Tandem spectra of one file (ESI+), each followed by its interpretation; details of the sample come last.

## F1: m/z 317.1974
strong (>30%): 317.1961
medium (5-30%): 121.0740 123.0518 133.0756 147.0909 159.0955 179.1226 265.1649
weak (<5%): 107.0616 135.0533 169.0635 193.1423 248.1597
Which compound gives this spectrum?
Low-mass fragments fit 147.0909 C9H11N2+, 133.0756 C8H9N2+. Retention 318 s.

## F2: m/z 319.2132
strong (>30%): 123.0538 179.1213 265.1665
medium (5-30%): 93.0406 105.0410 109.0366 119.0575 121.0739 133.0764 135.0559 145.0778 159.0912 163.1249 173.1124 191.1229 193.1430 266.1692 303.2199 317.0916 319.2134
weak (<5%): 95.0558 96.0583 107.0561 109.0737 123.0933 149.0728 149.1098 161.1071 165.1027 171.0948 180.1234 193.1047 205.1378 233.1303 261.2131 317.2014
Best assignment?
Low-mass fragments fit 159.0912 C10H11N2+, 133.0764 C8H9N2+. Retention 327 s.

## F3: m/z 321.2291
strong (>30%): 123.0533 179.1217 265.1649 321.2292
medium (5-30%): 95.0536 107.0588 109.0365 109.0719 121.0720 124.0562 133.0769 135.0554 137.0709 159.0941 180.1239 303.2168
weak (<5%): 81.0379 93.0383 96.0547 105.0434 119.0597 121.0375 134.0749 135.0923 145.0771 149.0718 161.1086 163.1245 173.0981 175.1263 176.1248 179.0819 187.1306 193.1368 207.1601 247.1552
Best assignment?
Precursor loses C4H8 to 265.1649. Low-mass fragments fit 137.0709 C7H9N2O+. Retention 334 s.

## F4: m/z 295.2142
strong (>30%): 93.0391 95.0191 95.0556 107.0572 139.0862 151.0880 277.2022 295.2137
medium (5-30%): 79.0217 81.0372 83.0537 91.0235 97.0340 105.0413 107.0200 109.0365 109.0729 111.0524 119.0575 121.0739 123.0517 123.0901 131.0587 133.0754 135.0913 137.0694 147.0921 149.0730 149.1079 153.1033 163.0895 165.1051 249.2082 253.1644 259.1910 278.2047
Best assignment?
Precursor loses H2O to 277.2022, CH2O2 to 249.2082. Low-mass fragments fit 147.0921 C9H11N2+, 135.0913 C8H11N2+, 133.0754 C8H9N2+. Retention 340 s.

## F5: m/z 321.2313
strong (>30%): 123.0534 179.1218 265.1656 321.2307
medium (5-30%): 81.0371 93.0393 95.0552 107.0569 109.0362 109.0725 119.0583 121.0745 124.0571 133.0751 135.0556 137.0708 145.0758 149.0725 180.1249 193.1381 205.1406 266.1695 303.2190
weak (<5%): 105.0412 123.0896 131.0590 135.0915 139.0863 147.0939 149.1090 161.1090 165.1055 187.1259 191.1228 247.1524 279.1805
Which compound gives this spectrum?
Precursor loses H2O to 303.2190. Low-mass fragments fit 145.0758 C9H9N2+, 133.0751 C8H9N2+. Retention 355 s.

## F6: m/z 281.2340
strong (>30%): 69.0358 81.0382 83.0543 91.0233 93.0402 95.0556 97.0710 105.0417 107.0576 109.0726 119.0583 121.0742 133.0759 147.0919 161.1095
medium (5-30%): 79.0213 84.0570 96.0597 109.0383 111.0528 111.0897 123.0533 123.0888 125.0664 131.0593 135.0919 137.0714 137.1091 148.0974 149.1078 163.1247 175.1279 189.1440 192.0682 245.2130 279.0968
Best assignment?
Precursor loses 2 H2O to 245.2130. Low-mass fragments fit 135.0919 C8H11N2+. Retention 366 s.

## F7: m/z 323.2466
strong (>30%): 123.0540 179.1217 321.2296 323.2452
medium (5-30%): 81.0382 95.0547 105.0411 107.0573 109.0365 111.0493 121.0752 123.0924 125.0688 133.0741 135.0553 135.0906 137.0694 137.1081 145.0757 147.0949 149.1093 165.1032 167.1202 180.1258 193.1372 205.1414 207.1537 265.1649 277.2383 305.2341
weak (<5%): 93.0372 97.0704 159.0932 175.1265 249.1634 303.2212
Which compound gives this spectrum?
Low-mass fragments fit 145.0757 C9H9N2+, 137.1081 C8H13N2+, 123.0924 C7H11N2+, 121.0752 C7H9N2+. Retention 367 s.

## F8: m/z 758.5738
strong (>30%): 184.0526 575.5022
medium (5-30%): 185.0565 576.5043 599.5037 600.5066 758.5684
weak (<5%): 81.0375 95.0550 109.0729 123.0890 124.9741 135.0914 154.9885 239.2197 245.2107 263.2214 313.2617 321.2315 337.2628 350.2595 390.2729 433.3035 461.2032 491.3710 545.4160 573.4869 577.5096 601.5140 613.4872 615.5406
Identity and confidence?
Tentative composition C42H81NO8P+. This scan alone may not settle the call. Retention 370 s.
Peak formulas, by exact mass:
758.5684 C42H81NO8P+ precursor
599.5037 C39H67O4+
575.5022 C37H67O4+
263.2214 C14H31O4+

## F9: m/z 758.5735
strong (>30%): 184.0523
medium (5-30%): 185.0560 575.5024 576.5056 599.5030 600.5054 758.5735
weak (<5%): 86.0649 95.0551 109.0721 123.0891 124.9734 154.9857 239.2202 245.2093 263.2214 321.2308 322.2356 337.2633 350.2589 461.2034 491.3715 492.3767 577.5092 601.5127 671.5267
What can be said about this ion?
Tentative composition C42H81NO8P+. This scan alone may not settle the call. Retention 372 s.
Peak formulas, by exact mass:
758.5735 C42H81NO8P+ precursor
599.5030 C39H67O4+
575.5024 C37H67O4+
263.2214 C14H31O4+

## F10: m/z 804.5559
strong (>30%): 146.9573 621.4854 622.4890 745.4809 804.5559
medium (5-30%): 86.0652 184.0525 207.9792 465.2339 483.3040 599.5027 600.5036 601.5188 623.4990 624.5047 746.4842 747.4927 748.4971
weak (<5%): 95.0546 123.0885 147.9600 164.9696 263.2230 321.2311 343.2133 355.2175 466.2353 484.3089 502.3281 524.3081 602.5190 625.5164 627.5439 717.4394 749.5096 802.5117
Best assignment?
Tentative composition C44H80NNaO8P+. This scan alone may not settle the call. Retention 373 s.
Peak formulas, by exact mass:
804.5559 C44H80NNaO8P+ precursor
747.4927 C41H73NaO8P+
745.4809 C41H71NaO8P+

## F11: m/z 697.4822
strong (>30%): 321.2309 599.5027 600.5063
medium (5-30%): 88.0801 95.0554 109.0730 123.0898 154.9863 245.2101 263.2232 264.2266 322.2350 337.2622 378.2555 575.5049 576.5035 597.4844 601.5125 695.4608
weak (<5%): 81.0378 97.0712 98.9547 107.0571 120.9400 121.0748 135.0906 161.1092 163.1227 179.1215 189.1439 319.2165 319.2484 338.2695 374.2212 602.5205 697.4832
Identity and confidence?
Ion C39H70O8P+, likely [M+H]+ of C39H69O8P; structure open. Retention 373 s.

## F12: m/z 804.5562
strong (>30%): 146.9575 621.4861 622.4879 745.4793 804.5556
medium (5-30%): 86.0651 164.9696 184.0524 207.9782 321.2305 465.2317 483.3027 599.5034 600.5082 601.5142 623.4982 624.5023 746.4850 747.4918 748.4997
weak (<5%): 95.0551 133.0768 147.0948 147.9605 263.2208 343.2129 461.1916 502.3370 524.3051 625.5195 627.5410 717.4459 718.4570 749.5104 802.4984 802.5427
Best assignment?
Tentative composition C44H80NNaO8P+. This scan alone may not settle the call. Retention 375 s.
Peak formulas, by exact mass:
804.5556 C44H80NNaO8P+ precursor
747.4918 C41H73NaO8P+
745.4793 C41H71NaO8P+
717.4459 C39H67NaO8P+
601.5142 C37H70NaO4+
263.2208 C14H31O4+
207.9782 C6H4NNaO4P+

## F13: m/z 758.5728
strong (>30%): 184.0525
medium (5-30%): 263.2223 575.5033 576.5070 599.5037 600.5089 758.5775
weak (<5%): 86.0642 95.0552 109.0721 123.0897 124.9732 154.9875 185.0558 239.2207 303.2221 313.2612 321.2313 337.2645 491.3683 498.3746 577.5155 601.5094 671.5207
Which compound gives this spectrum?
Tentative composition C42H81NO8P+. This scan alone may not settle the call. Retention 376 s.
Peak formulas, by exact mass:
758.5775 C42H81NO8P+ precursor
599.5037 C39H67O4+
575.5033 C37H67O4+
263.2223 C14H31O4+

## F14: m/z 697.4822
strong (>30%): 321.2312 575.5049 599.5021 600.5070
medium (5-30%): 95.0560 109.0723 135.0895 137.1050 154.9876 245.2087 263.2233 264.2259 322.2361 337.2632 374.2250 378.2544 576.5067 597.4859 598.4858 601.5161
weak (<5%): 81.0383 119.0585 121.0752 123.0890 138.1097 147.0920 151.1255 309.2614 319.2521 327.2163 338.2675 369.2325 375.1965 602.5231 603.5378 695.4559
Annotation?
Ion C39H70O8P+, likely [M+H]+ of C39H69O8P; structure open. Retention 376 s.

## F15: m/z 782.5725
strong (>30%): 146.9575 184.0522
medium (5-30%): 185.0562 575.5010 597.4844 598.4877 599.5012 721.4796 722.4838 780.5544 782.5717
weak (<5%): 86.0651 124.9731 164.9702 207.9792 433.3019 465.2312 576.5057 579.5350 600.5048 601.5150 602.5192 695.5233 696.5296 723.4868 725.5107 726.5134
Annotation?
Tentatively the lipid PC 36:4 (C44H80NO8P, [M+H]+). This ion alone may not settle the call. Retention 378 s.
Peak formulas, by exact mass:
782.5717 C44H81NO8P+ precursor
725.5107 C41H74O8P+
599.5012 C39H67O4+
575.5010 C37H67O4+

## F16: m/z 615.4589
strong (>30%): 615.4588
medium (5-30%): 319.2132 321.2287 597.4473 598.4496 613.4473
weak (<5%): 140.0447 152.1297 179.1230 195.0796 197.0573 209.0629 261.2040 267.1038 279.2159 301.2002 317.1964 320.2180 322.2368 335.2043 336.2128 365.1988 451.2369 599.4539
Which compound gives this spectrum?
Precursor loses H2O to 597.4473. Low-mass fragments fit 140.0447 C5H6N3O2+. Retention 384 s.

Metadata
Organism: Chlorophyllum rachodes
Acquired on: impact HD
Setting: wild collected, mushroom festival, rural
Material: mushroom fruiting body tissue
Extract: methanol
Title: Mount Pisgah Mushrooms 2019 Samples
Accession: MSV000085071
